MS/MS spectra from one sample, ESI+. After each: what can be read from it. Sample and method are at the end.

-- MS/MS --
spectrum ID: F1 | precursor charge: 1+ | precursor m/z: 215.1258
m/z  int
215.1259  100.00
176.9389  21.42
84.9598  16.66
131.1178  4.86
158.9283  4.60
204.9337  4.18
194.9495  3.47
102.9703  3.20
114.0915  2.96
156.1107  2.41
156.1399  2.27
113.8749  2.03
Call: Likely inorganic or metal-containing ion. Estimated probability 0.80. Elutes at 112 s.

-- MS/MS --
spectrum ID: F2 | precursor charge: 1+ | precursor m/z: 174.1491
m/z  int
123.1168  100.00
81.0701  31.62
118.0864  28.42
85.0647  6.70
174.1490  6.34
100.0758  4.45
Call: Ion formula C9H20NO2+; adduct and structure open. Elutes at 115 s.

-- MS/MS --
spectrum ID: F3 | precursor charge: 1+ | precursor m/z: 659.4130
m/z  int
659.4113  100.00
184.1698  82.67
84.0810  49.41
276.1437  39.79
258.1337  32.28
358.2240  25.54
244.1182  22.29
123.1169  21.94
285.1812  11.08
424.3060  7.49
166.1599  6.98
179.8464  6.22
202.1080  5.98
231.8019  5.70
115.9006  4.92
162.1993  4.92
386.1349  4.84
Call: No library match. Candidate ion formulas, none certain: C33H59N2O11+, score 0.18. By mass alone: 166.1599 C11H20N+, 123.1169 C9H15+, 84.0810 C5H10N+. Elutes at 118 s.

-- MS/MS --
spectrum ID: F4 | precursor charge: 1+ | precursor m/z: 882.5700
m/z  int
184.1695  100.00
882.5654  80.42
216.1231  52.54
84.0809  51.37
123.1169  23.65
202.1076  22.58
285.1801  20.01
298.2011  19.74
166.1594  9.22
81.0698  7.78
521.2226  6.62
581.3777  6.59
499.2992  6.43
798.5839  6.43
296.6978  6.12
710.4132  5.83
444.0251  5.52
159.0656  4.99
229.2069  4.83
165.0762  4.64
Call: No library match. Formula: undetermined. By mass alone: 166.1594 C11H20N+, 123.1169 C9H15+, 84.0809 C5H10N+, 81.0698 C6H9+. Elutes at 137 s.

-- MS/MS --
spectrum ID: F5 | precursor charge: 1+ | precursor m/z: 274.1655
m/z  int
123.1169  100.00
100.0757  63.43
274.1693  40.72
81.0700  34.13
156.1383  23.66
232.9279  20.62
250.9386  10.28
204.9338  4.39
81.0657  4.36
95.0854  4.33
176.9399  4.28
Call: Likely formula C13H23NO5 ([M+H]+, ion C13H24NO5+). Estimated probability 0.87. Elutes at 149 s.
Structure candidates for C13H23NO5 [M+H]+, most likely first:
- CC1(C)CC(OC(=O)CCC(=O)O)CC(C)(C)N1O (0.28)
- CC(C(=O)O)C(=O)OC1CC(C)(C)N(O)C(C)(C)C1 (0.09)
- CC1(C)CCC(OC(=O)CCC(=O)O)C(C)(C)N1O (0.05)
- CC1(C)CC(O)CC(C)(C)N1OC(=O)CCC(=O)O (0.04)
- 1-O-ethyl 2-O-(1-hydroxy-2,2,6,6-tetramethylpiperidin-4-yl), CCOC(=O)C(=O)OC1CC(C)(C)N(O)C(C)(C)C1 (0.04)
- something else (0.50)
Peak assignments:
- 81.0700 C6H9+
- 95.0854 C7H11+
- 100.0757 C5H10NO+
- 123.1169 C9H15+
- 156.1383 C9H18NO+

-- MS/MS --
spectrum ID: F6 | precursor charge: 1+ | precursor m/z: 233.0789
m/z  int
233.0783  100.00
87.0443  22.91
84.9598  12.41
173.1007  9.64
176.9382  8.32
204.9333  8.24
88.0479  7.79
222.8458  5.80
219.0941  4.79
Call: Ion formula probably C11H14NaO4+. Elutes at 178 s.

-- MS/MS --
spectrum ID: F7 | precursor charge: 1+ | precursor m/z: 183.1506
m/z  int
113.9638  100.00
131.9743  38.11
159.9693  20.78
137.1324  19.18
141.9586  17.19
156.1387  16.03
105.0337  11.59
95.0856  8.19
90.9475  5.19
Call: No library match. Formula: undetermined. Precursor loses HCN to 156.1387. By mass alone: 156.1387 C9H18NO+, 137.1324 C10H17+, 95.0856 C7H11+. Elutes at 238 s.

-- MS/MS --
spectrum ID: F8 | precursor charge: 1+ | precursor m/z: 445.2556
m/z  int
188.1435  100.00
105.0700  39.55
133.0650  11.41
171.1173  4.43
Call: Ion formula probably C21H42KO7+. This ion alone may not settle the call. Much of the strong signal is not assigned to this ion. Elutes at 270 s.

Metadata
Mass spectrometer: Q-Exactive
Run details: run type: blank
Data set: Corn Time Laps II
